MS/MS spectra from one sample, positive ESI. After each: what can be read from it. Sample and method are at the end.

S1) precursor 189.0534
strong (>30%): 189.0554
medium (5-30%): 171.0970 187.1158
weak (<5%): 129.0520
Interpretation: Best ion formula, uncertain: C11H9O3+. Possibly formed in the source. tR 3.0 min.

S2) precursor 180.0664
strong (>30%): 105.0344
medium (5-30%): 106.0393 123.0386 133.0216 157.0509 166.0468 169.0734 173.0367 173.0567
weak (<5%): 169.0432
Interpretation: Precursor loses C2H5NO2 to 105.0344. Candidate ion formulas, none certain: C9H10NO3+ (23% of fragment height). tR 4.0 min.

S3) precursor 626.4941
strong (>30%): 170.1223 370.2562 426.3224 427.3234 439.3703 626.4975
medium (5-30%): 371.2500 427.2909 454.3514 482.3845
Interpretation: No confident match or formula. tR 9.1 min.

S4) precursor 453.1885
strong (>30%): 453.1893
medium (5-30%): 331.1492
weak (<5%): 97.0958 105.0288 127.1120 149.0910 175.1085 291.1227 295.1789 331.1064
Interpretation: Fragments with one fitting formula: 149.0910 C5H13N2O3+. tR 6.1 min.

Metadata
Organism: Homo sapiens
Acquired on: maXis
This injection: material: skin swab; clinical group: deceased; method: reverse phase C18, positive ESI, maXis II; treatment: decomposition of donor body outdoors; extract: 80% methanol
Study: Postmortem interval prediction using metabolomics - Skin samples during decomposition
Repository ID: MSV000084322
